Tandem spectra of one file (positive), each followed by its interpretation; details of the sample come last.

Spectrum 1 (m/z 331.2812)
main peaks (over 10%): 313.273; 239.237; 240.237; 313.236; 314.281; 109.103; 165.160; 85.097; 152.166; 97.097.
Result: Best ion formula, uncertain: C19H39O4+. Much of the strong signal is not assigned to this ion. RT 7.1 min.

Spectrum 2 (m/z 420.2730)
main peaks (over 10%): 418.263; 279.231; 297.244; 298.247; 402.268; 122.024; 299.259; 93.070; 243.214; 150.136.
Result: Best ion formula, uncertain: C24H38NO5+. Confidence 0.57. RT 4.3 min.
Peak formulas, by exact mass: 402.268: C24H36NO4+ loss of H2O; 299.259: C18H35O3+; 297.244: C18H33O3+; 279.231: C18H31O2+; 122.024: C6H4NO2+; 93.070: C7H9+

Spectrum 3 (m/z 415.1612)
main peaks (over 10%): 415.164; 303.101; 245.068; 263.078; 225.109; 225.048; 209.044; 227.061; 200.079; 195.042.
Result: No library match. Candidate ion formulas, none certain: C20H23N4O6+, score 0.14. RT 3.1 min.

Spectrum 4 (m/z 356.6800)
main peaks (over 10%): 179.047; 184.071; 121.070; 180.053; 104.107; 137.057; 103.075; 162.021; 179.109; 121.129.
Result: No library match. Formula: undetermined. Small ions: 104.107 C5H14NO+. Commonly read as 104.107 (choline), though other structures fit. RT 3.8 min.

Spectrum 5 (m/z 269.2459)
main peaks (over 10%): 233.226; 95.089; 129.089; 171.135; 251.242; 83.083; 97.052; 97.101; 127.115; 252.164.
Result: Best ion formula, uncertain: C17H33O2+. This scan alone may not settle the call. Much of the strong signal is not assigned to this ion. RT 7.4 min.

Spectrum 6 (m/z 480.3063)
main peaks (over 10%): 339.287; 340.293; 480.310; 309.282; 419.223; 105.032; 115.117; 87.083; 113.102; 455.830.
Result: Best ion formula, uncertain: C23H47NO7P+. Likely class: Glycerophospholipids. Confidence 0.58. RT 5.9 min.
Peak formulas, by exact mass: 480.310: C23H47NO7P+ (precursor); 339.287: C21H39O3+; 309.282: C20H37O2+; 105.032: C7H5O+

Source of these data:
Sample origin: Homo sapiens
Instrument: maXis
Time: Week 4
Material: skin swab, armpit
Method: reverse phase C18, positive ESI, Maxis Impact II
Clinical group: healthy
Dataset: Lululemon clothes study
